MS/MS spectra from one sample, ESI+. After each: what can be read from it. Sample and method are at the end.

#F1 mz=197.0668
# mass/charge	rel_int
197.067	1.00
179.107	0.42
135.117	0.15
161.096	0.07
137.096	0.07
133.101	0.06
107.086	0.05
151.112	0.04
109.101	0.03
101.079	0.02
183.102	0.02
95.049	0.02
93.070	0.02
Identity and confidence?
No confident formula. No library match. RT 13.9 min.

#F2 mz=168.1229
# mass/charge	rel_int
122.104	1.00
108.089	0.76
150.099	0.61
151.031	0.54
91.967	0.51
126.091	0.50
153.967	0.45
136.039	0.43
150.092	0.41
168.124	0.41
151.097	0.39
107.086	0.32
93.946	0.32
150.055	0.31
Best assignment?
Ion formula probably C6H18NO4+. This ion alone may not settle the call. RT 13.9 min.

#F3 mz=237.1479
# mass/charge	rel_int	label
237.148	1.00	precursor
219.138	0.33	C14H19O2+ loss of H2O
191.143	0.27	C13H19O+ loss of CH2O2
177.127	0.25	C12H17O+ loss of C2H4O2
173.132	0.15	C13H17+ loss of CH2O2 + H2O
191.107	0.14	C12H15O2+ loss of C2H6O
159.117	0.12	C12H15+ loss of C2H6O3
177.091	0.11	C11H13O2+ loss of C3H8O
109.101	0.11	C8H13+
135.080	0.11	C9H11O+
219.101	0.11
149.096	0.09	C10H13O+ loss of C4H8O2
175.112	0.09	C12H15O+ loss of C2H6O2
163.112	0.08	C11H15O+ loss of C3H6O2
Identity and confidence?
Likely formula C14H20O3 ([M+H]+, ion C14H21O3+). A better scan would help confirm this. (p = 0.73). RT 13.8 min.

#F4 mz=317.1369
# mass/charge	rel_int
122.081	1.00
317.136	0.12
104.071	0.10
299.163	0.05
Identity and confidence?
Fragments with one fitting formula: 122.081 C4H12NO3+, 104.071 C4H10NO2+. Ranked ion formulas (unconfirmed): C12H22N4O4P+ 0.56. The first would be C12H21N4O4P as [M+H]+. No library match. RT 13.9 min.

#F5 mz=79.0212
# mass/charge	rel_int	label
79.021	1.00	precursor
63.998	0.54
61.011	0.20	C2H5S+ loss of H2O
62.019	0.05
What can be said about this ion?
Best structure, with high confidence: Dimethyl sulfoxide, C[S+](C)[O-] (C2H6OS, [M+H]+). (p = 0.90). RT 13.8 min.
Ranked candidates for C2H6OS [M+H]+: Dimethyl sulfoxide, C[S+](C)[O-] (0.90); not listed (0.10)

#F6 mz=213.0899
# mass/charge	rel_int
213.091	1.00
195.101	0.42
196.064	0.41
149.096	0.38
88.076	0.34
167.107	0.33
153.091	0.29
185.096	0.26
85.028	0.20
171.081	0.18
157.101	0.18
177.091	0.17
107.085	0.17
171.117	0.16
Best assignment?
Ion formula probably C14H13O2+. This spectrum alone may not be enough to confirm it. RT 13.9 min.

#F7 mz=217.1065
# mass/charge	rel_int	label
217.106	1.00	precursor
155.070	0.88	C8H11O3+ loss of C2H6O2
173.081	0.63	C8H13O4+ loss of C2H4O
111.044	0.36	C6H7O2+
129.054	0.12	C6H9O3+ loss of C4H8O2
171.117	0.11
89.060	0.10	C4H9O2+
199.096	0.07	C10H15O4+ loss of H2O
199.112	0.07
189.127	0.07
157.101	0.07
101.060	0.06	C5H9O2+
175.112	0.06
175.075	0.05
Which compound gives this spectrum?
[M+H]+ of C10H16O5; a weak lead is Lactone G (AA-DEG), O=C1CCCCC(=O)OCCOCCO1 or something close to it. (p = 0.60). RT 13.7 min.
Ranked candidates for C10H16O5 [M+H]+: Lactone G (AA-DEG), O=C1CCCCC(=O)OCCOCCO1 (0.46); not listed (0.54)

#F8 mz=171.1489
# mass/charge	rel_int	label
171.149	1.00	precursor
89.071	0.39	C3H9N2O+ loss of C6H10
72.044	0.16	C3H6NO+ loss of C6H13N
125.096	0.13	C8H13O+ loss of CH6N2
157.018	0.12
153.091	0.10
143.086	0.10
83.085	0.09	C6H11+ loss of C3H8N2O
143.107	0.08
111.080	0.07	C7H11O+ loss of C2H8N2
57.070	0.06	C4H9+
107.085	0.06	C8H11+ loss of CH8N2O
156.093	0.05
87.044	0.04
Identity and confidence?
[M+H]+ of C9H18N2O; a weak lead is 3-Cyclohexyl-1,1-dimethylurea, CN(C)C(=O)NC1CCCCC1 or something close to it. (p = 0.56). RT 13.7 min.
Ranked candidates for C9H18N2O [M+H]+: 3-Cyclohexyl-1,1-dimethylurea, CN(C)C(=O)NC1CCCCC1 (0.36); not listed (0.64)

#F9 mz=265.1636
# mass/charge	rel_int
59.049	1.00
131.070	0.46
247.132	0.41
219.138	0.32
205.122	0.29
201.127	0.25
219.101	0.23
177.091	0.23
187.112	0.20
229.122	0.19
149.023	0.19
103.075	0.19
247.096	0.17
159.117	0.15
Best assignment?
Ion formula probably C12H25O6+. This spectrum alone may not be enough to confirm it. RT 13.9 min.

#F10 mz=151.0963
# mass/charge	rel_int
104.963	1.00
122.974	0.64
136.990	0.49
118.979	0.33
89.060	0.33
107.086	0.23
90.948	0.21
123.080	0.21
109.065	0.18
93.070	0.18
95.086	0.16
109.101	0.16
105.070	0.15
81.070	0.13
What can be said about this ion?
Likely formula C6H14O4 ([M+H]+, ion C6H15O4+). Some main peaks are unassigned, so the spectrum may be mixed. RT 14.0 min.

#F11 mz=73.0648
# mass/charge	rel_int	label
55.054	1.00	C4H7+ loss of H2O
73.065	0.74	precursor
What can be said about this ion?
Likely formula C4H8O ([M+H]+, ion C4H9O+). Class: Organooxygen compounds. (p = 0.95). RT 13.9 min.
Ranked candidates for C4H8O [M+H]+: Butanone, CCC(C)=O (0.29); 2-methylpropanal, CC(C)C=O (0.11); not listed (0.60)

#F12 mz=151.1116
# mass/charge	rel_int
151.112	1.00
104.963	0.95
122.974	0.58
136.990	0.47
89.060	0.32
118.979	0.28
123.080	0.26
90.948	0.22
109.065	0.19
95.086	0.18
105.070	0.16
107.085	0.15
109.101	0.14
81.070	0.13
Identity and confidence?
Ion formula probably C10H15O+. RT 14.1 min.

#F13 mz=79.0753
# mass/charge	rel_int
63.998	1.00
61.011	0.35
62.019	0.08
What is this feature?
Ion formula probably C3H11O2+. This ion alone may not settle the call. RT 14.0 min.

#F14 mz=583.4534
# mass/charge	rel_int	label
566.427	1.00	C30H56N5O5+ loss of NH3
548.417	0.66	C30H54N5O4+ loss of H2O + NH3
435.332	0.19	C24H43N4O3+
322.248	0.12	C18H32N3O2+
122.081	0.10	C4H12NO3+
218.045	0.08
209.164	0.07	C12H21N2O+
453.343	0.07	C24H45N4O4+
103.039	0.06	C4H7O3+
548.374	0.05
Best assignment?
Ion formula probably C30H59N6O5+. (p = 0.73). RT 13.8 min.
Ranked candidates for C30H55N5O5 [M+NH4]+: O=C1CCCCCNC(=O)CCCCCNC(=O)CCCCCNC(=O)CCCCCNC(=O)CCCCCN1 (0.49); not listed (0.51)

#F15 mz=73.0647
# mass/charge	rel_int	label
55.054	1.00	C4H7+ loss of H2O
73.065	0.66	precursor
Best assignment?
Likely formula C4H8O ([M+H]+, ion C4H9O+). Class: Organooxygen compounds. (p = 0.95). RT 14.1 min.
Ranked candidates for C4H8O [M+H]+: Butanone, CCC(C)=O (0.47); 2-methylpropanal, CC(C)C=O (0.11); not listed (0.42)

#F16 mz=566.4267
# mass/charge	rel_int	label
566.427	1.00	precursor
548.417	0.90	C30H54N5O4+ loss of H2O
435.332	0.37	C24H43N4O3+
322.248	0.33	C18H32N3O2+
209.165	0.28	C12H21N2O+
114.091	0.15	C6H12NO+
453.343	0.11	C24H45N4O4+
228.159	0.11	C12H22NO3+
341.243	0.09	C18H33N2O4+
339.275	0.07	C18H35N4O2+
226.191	0.06	C12H24N3O+
96.081	0.06	C6H10N+
340.259	0.04	C18H34N3O3+
Identity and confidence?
Tentatively O=C1CCCCCNC(=O)CCCCCNC(=O)CCCCCNC(=O)CCCCCNC(=O)CCCCCN1 (C30H55N5O5, [M+H]+). (p = 0.58). RT 13.8 min.
Ranked candidates for C30H55N5O5 [M+H]+: O=C1CCCCCNC(=O)CCCCCNC(=O)CCCCCNC(=O)CCCCCNC(=O)CCCCCN1 (0.58); not listed (0.42)

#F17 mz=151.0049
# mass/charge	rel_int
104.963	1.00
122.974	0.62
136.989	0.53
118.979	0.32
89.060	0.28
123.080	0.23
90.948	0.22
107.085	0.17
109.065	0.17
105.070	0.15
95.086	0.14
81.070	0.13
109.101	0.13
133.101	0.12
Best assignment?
Reads as inorganic or metal-containing ion. (p = 0.80). RT 14.0 min.

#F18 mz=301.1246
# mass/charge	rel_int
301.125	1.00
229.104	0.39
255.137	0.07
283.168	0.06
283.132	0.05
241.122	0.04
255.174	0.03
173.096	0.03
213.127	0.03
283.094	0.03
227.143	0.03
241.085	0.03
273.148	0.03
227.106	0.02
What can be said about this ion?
Ranked ion formulas (unconfirmed): C18H21O2S+ 0.14. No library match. RT 14.1 min.

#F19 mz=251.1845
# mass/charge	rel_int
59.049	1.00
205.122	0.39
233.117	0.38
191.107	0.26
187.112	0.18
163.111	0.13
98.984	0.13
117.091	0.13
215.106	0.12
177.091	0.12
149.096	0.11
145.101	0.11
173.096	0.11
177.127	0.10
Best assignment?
Ion formula probably C12H27O5+. RT 13.7 min.

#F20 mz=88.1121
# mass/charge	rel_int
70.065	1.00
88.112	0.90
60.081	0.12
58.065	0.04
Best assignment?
Likely formula C5H13N ([M+H]+, ion C5H14N+). RT 13.6 min.

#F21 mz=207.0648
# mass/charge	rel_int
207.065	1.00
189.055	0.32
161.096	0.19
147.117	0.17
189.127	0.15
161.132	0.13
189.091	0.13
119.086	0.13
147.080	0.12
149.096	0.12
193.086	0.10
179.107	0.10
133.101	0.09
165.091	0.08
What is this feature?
Likely formula C11H10O4 ([M+H]+, ion C11H11O4+). RT 13.7 min.

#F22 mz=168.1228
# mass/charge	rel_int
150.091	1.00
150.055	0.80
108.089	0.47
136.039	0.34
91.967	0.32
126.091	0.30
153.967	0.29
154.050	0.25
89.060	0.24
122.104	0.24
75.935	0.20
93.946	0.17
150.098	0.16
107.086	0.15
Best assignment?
Ion formula probably C6H18NO4+. This ion alone may not settle the call. RT 13.6 min.

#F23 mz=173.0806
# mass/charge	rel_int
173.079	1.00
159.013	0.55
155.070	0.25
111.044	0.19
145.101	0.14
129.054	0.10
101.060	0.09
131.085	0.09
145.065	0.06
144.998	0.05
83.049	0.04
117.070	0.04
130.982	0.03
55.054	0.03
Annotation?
Ion formula C8H13O4+; adduct and structure open. Possibly formed in the source. RT 14.1 min.

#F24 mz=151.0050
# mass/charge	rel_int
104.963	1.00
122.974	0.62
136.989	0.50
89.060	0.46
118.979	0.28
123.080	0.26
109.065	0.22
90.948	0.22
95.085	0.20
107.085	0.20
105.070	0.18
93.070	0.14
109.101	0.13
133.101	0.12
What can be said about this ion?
Reads as inorganic or metal-containing ion. (p = 0.80). RT 13.7 min.

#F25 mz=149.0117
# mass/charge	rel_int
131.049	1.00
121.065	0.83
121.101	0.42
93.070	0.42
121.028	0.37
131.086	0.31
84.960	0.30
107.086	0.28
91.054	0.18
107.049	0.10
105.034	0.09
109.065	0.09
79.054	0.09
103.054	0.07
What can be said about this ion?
No confident formula. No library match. RT 13.6 min.

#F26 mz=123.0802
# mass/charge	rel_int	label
123.080	1.00	precursor
105.074	0.57
81.070	0.44	C6H9+ loss of C2H2O
95.085	0.29	C7H11+ loss of CO
57.053	0.20
67.054	0.20	C5H7+ loss of C3H4O
95.049	0.09	C6H7O+ loss of C2H4
56.050	0.07
58.037	0.07
108.057	0.05
106.943	0.04
79.054	0.03	C6H7+ loss of C2H4O
80.049	0.03
57.034	0.03	C3H5O+ loss of C5H6
Identity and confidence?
Likely formula C8H10O ([M+H]+, ion C8H11O+). Class: Phenols. (p = 0.92). RT 13.9 min.
Ranked candidates for C8H10O [M+H]+: 3,4-Xylenol, Cc1ccc(O)cc1C (0.06); 2-Methylbenzyl alcohol, Cc1ccccc1CO (0.04); 2,4-dimethylphenol, Cc1ccc(O)c(C)c1 (0.04); 4-Ethylphenol, CCc1ccc(O)cc1 (0.04); 2,6-Xylenol, Cc1cccc(C)c1O (0.04); not listed (0.78)

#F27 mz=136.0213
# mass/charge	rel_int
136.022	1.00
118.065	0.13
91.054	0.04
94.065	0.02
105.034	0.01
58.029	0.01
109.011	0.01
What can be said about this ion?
Ion formula probably C7H6NS+. This spectrum alone may not be enough to confirm it. RT 14.0 min.

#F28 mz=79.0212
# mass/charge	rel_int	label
79.021	1.00	precursor
63.998	0.54
61.011	0.19	C2H5S+ loss of H2O
62.019	0.04
Which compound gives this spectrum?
Best structure, with high confidence: Dimethyl sulfoxide, C[S+](C)[O-] (C2H6OS, [M+H]+). (p = 0.90). RT 14.0 min.
Ranked candidates for C2H6OS [M+H]+: Dimethyl sulfoxide, C[S+](C)[O-] (0.90); not listed (0.10)

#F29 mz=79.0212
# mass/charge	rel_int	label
79.021	1.00	precursor
63.998	0.53
61.011	0.19	C2H5S+ loss of H2O
62.019	0.04
Annotation?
Best structure, with high confidence: Dimethyl sulfoxide, C[S+](C)[O-] (C2H6OS, [M+H]+). (p = 0.90). RT 13.6 min.
Ranked candidates for C2H6OS [M+H]+: Dimethyl sulfoxide, C[S+](C)[O-] (0.90); not listed (0.10)

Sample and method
MS platform: Q Exactive HF
Preparation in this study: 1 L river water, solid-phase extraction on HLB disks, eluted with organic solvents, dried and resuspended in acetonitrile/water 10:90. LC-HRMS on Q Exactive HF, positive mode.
Setting: river, Luxembourg monitoring
Material: river surface water
Method: LC-HRMS Q Exactive HF, positive mode
Extract: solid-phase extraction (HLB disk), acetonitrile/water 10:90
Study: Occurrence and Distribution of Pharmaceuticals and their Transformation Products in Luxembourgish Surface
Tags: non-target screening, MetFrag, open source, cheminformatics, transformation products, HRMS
